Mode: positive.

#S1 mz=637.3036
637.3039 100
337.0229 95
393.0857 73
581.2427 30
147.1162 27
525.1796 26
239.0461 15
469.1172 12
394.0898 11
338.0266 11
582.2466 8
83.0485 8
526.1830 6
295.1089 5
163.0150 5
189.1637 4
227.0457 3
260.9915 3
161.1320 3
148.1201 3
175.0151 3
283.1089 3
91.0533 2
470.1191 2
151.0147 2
Ion formula probably C33H51O8P2+. Elutes at 15.6 min.
Peak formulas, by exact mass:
- 637.3039 C33H51O8P2+ precursor
- 581.2427 C29H43O8P2+ loss of C4H8
- 525.1796 C25H35O8P2+ loss of C8H16
- 469.1172 C21H27O8P2+ loss of C12H24
- 393.0857 C15H23O8P2+
- 337.0229 C11H15O8P2+
- 295.1089 C15H20O4P+
- 239.0461 C11H12O4P+
- 189.1637 C14H21+
- 163.0150 C5H8O4P+
- 147.1162 C11H15+
- 83.0485 C5H7O+
Ranked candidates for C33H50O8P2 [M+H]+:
- 0.47 CC(C)(C)c1ccc(OP2(=O)OCC3(CO2)COP(=O)(Oc2ccc(C(C)(C)C)cc2C(C)(C)C)OC3)c(C(C)(C)C)c1
- 0.53 none of these

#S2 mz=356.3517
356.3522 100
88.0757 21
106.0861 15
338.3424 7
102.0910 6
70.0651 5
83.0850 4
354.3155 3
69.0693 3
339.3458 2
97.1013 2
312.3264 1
[M+H]+ of C22H45NO2; probably n-oleyldiethanolamine, CCCCCCCCC=CCCCCCCCCN(CCO)CCO or a near isomer. Elutes at 12.7 min.
Peak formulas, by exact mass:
- 356.3522 C22H46NO2+ precursor
- 338.3424 C22H44NO+ loss of H2O
- 312.3264 C20H42NO+ loss of C2H4O
- 106.0861 C4H12NO2+
- 102.0910 C5H12NO+
- 97.1013 C7H13+
- 88.0757 C4H10NO+
- 83.0850 C6H11+
- 70.0651 C4H8N+
- 69.0693 C5H9+
Ranked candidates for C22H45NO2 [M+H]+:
- 0.70 n-oleyldiethanolamine, CCCCCCCCC=CCCCCCCCCN(CCO)CCO
- 0.30 none of these

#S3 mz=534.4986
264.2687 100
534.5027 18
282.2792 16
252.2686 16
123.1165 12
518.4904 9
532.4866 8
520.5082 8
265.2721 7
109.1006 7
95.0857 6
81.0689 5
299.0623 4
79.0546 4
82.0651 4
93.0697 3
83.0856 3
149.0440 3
Candidate ion formulas, none certain: C31H69NO3P+, score 0.28. Fragments with one fitting formula: 123.1165 C9H15+, 109.1006 C8H13+, 95.0857 C7H11+. Elutes at 20.5 min.

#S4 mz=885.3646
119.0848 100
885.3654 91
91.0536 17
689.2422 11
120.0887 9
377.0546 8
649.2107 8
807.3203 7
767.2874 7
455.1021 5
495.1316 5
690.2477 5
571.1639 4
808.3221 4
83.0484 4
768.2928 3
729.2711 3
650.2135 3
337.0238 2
Fragments with one fitting formula: 119.0848 C9H11+, 91.0536 C7H7+. Commonly read as 91.0536 (benzyl or tropylium), though other structures fit. Elutes at 17.8 min.

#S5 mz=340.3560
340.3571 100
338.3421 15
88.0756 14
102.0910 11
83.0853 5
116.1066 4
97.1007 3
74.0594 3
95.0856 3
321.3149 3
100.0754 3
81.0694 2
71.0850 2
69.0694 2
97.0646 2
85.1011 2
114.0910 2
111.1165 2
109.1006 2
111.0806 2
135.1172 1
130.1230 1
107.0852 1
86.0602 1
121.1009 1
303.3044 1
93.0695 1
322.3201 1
The ion is C22H46NO+. Class: Fatty Acyls. Elutes at 19.1 min.
Peak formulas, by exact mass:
- 340.3571 C22H46NO+ precursor
- 135.1172 C10H15+
- 130.1230 C7H16NO+
- 121.1009 C9H13+
- 116.1066 C6H14NO+
- 114.0910 C6H12NO+
- 111.1165 C8H15+
- 111.0806 C7H11O+
- 109.1006 C8H13+
- 107.0852 C8H11+
- 102.0910 C5H12NO+
- 100.0754 C5H10NO+
- 97.1007 C7H13+
- 97.0646 C6H9O+
- 95.0856 C7H11+
- 93.0695 C7H9+
- 88.0756 C4H10NO+
- 86.0602 C4H8NO+
- 85.1011 C6H13+
- 83.0853 C6H11+
- 81.0694 C6H9+
- 74.0594 C3H8NO+
- 71.0850 C5H11+
- 69.0694 C5H9+

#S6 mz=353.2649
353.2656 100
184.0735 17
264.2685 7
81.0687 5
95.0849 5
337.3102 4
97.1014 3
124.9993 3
Fragments with one fitting formula: 97.1014 C7H13+, 95.0849 C7H11+. Elutes at 15.0 min.

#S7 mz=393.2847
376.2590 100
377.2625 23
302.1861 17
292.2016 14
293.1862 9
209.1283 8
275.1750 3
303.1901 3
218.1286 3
Tentatively CC(C)(C)C(=O)Nc1cc(NC(=O)C(C)(C)C)cc(NC(=O)C(C)(C)C)c1 (C21H33N3O3, [M+NH4]+). Class: Benzene and substituted derivatives. Elutes at 9.5 min.
Peak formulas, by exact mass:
- 376.2590 C21H34N3O3+ loss of NH3
- 302.1861 C19H26O3+•
- 293.1862 C16H25N2O3+ loss of C5H12N2
- 292.2016 C16H26N3O2+ loss of C5H11NO
- 209.1283 C11H17N2O2+ loss of C10H20N2O
Ranked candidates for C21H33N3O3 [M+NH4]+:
- 0.67 CC(C)(C)C(=O)Nc1cc(NC(=O)C(C)(C)C)cc(NC(=O)C(C)(C)C)c1
- 0.05 N-[3,5-bis(2-methylbutanoylamino)phenyl]-2-methylbutanamide, CCC(C)C(=O)Nc1cc(NC(=O)C(C)CC)cc(NC(=O)C(C)CC)c1
- 0.28 none of these

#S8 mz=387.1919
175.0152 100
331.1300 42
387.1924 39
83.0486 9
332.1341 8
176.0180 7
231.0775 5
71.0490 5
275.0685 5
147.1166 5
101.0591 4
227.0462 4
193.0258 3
Candidate ion formulas, none certain: C19H32O6P+, score 0.56; C24H28NaO3+, score 0.09. Assuming C19H32O6P+: fragments: 331.1300 C15H24O6P+, 275.0685 C11H16O6P+, 231.0775 C10H16O4P+, 175.0152 C6H8O4P+, 147.1166 C11H15+, 101.0591 C5H9O2+, 83.0486 C5H7O+, 71.0490 C4H7O+. Neutral losses: C4H8 to 331.1300. Elutes at 10.1 min.

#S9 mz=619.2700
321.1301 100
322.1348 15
Ion formula probably C30H44NaO12+. A better scan would help confirm this. Elutes at 5.1 min.
Peak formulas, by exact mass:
- 321.1301 C15H22NaO6+

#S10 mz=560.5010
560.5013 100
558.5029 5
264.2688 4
The ion is C34H67NNaO3+. This ion alone may not settle the call. Elutes at 21.3 min.

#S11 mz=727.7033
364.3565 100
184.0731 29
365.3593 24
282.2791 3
Ion formula probably C48H91N2O2+. This ion alone may not settle the call. Elutes at 17.6 min.
Peak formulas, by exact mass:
- 364.3565 C24H46NO+

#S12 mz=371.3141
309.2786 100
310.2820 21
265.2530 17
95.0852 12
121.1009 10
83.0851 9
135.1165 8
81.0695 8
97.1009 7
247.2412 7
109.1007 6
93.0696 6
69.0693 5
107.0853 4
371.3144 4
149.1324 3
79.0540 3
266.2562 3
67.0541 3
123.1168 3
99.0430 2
Tentatively 2-(2-hydroxyethoxy)ethyl (Z)-octadec-9-enoate, CCCCCCCCC=CCCCCCCCC(=O)OCCOCCO or a related isomer (C22H42O4, [M+H]+). Class: Fatty Acyls. Elutes at 16.1 min.
Peak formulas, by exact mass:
- 371.3144 C22H43O4+ precursor
- 309.2786 C20H37O2+ loss of C2H6O2
- 265.2530 C18H33O+ loss of C4H10O3
- 135.1165 C10H15+
- 121.1009 C9H13+
- 109.1007 C8H13+
- 107.0853 C8H11+
- 97.1009 C7H13+
- 95.0852 C7H11+
- 93.0696 C7H9+
- 83.0851 C6H11+
- 81.0695 C6H9+
- 69.0693 C5H9+
Ranked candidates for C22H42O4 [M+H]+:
- 0.57 2-(2-hydroxyethoxy)ethyl (Z)-octadec-9-enoate, CCCCCCCCC=CCCCCCCCC(=O)OCCOCCO
- 0.43 none of these

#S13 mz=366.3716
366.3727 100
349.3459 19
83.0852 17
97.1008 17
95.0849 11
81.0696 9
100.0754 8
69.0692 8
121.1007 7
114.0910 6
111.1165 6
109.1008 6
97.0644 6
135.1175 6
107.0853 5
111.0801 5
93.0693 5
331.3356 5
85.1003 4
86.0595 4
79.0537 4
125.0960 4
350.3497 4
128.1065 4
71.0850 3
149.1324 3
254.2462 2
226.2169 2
C24H48NO+; most likely C24H47NO as [M+H]+. No structure assigned. Elutes at 19.1 min.
Peak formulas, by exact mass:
- 366.3727 C24H48NO+ precursor
- 349.3459 C24H45O+ loss of NH3
- 331.3356 C24H43+ loss of H2O + NH3
- 254.2462 C16H32NO+ loss of C8H16
- 226.2169 C14H28NO+ loss of C10H20
- 149.1324 C11H17+
- 135.1175 C10H15+
- 128.1065 C7H14NO+
- 125.0960 C8H13O+
- 121.1007 C9H13+
- 114.0910 C6H12NO+
- 111.1165 C8H15+
- 111.0801 C7H11O+
- 109.1008 C8H13+
- 107.0853 C8H11+
- 100.0754 C5H10NO+
- 97.1008 C7H13+
- 97.0644 C6H9O+
- 95.0849 C7H11+
- 93.0693 C7H9+
- 86.0595 C4H8NO+
- 85.1003 C6H13+
- 83.0852 C6H11+
- 81.0696 C6H9+
- 79.0537 C6H7+
- 71.0850 C5H11+
- 69.0692 C5H9+

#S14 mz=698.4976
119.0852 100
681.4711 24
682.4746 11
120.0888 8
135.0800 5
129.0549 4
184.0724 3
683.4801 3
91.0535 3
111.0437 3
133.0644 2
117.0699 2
C42H68NO7+; most likely C42H64O7 as [M+NH4]+. No structure assigned. Elutes at 20.0 min.
Peak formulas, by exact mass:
- 681.4711 C42H65O7+ loss of NH3
- 135.0800 C9H11O+
- 119.0852 C9H11+
Ranked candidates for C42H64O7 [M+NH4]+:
- 0.33 CCCCCCCCCCCCCCCCCC(=O)OCC(O)C1OC(c2ccc(C)c(C)c2)OC2COC(c3ccc(C)c(C)c3)OC21
- 0.67 none of these

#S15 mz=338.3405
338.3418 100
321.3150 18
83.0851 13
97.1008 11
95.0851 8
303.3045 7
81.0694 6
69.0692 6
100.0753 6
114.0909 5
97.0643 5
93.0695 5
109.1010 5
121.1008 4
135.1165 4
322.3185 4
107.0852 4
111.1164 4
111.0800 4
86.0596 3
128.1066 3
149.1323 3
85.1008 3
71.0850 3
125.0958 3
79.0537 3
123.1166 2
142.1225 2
C22H44NO+; most likely C22H43NO as [M+H]+. No structure assigned. Class: Fatty Acyls. Elutes at 17.8 min.
Peak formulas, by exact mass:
- 338.3418 C22H44NO+ precursor
- 321.3150 C22H41O+ loss of NH3
- 303.3045 C22H39+ loss of H2O + NH3
- 149.1323 C11H17+ loss of C11H27NO
- 142.1225 C8H16NO+ loss of C14H28
- 135.1165 C10H15+
- 128.1066 C7H14NO+
- 125.0958 C8H13O+
- 123.1166 C9H15+
- 121.1008 C9H13+
- 114.0909 C6H12NO+
- 111.1164 C8H15+
- 111.0800 C7H11O+
- 109.1010 C8H13+
- 107.0852 C8H11+
- 100.0753 C5H10NO+
- 97.1008 C7H13+
- 97.0643 C6H9O+
- 95.0851 C7H11+
- 93.0695 C7H9+
- 86.0596 C4H8NO+
- 85.1008 C6H13+
- 83.0851 C6H11+
- 81.0694 C6H9+
- 79.0537 C6H7+
- 71.0850 C5H11+
- 69.0692 C5H9+

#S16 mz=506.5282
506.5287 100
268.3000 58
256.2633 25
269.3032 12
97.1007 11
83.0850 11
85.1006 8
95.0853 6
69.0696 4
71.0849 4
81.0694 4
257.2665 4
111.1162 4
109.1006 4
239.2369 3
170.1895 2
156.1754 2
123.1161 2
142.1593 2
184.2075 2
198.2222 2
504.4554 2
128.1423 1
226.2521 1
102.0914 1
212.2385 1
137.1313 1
Tentatively N-[(Z)-octadec-9-enyl]hexadecanamide, CCCCCCCCC=CCCCCCCCCNC(=O)CCCCCCCCCCCCCCC or a related isomer (C34H67NO, [M+H]+). Class: Fatty Acyls. Elutes at 21.7 min.
Peak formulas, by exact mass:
- 506.5287 C34H68NO+ precursor
- 268.3000 C18H38N+
- 256.2633 C16H34NO+
- 239.2369 C16H31O+
- 170.1895 C11H24N+
- 111.1162 C8H15+
- 109.1006 C8H13+
- 97.1007 C7H13+
- 95.0853 C7H11+
- 85.1006 C6H13+
- 83.0850 C6H11+
- 81.0694 C6H9+
- 71.0849 C5H11+
- 69.0696 C5H9+
Ranked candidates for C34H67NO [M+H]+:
- 0.51 N-[(Z)-octadec-9-enyl]hexadecanamide, CCCCCCCCC=CCCCCCCCCNC(=O)CCCCCCCCCCCCCCC
- 0.49 none of these

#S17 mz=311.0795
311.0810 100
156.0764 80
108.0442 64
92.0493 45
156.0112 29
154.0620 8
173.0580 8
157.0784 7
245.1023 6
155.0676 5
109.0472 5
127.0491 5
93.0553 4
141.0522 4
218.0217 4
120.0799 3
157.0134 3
Likely Sulfadimethoxine, COc1cc(NS(=O)(=O)c2ccc(N)cc2)nc(OC)n1 (C12H14N4O4S, [M+H]+). Class: Benzene and substituted derivatives. Elutes at 6.2 min.
Peak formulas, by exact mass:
- 311.0810 C12H15N4O4S+ precursor
- 245.1023 C12H13N4O2+ loss of H2O2S
- 218.0217 C6H8N3O4S+ (*S(=O)(=O)Nc1cc(OC)nc(OC)n1)
- 156.0764 C6H10N3O2+ (*Nc1cc(OC)nc(OC)n1)
- 156.0112 C6H6NO2S+ (*S(=O)(=O)c1ccc(N)cc1)
- 154.0620 C8H10O3+•
- 127.0491 C5H7N2O2+ loss of C7H8N2O2S
- 108.0442 C6H6NO+
- 92.0493 C6H6N+ (*c1ccc(N)cc1)
Ranked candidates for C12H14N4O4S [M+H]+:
- 0.78 Sulfadimethoxine, COc1cc(NS(=O)(=O)c2ccc(N)cc2)nc(OC)n1
- 0.09 sulphamoprine, COc1cc(OC)nc(NS(=O)(=O)c2ccc(N)cc2)n1
- 0.05 Sulfadoxine, COc1ncnc(NS(=O)(=O)c2ccc(N)cc2)c1OC
- 0.08 none of these

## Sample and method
Organism listed for the study: Burkholderia cenocepacia
Acquired on: impact II
Preparation in this study: Cultures extracted by ethyl acetate liquid-liquid or C18 SPE; dried extracts in 80% MeOH; Kinetex C18 UHPLC, water/MeCN with formic acid, Bruker Impact II Qq-TOF, positive ESI, data-dependent MS/MS.
Project: Burkholderia trimethoprim SCFM2vsLB
Tags: Burkholderia cenocepacia, artificial CF sputum media, trimethoprim
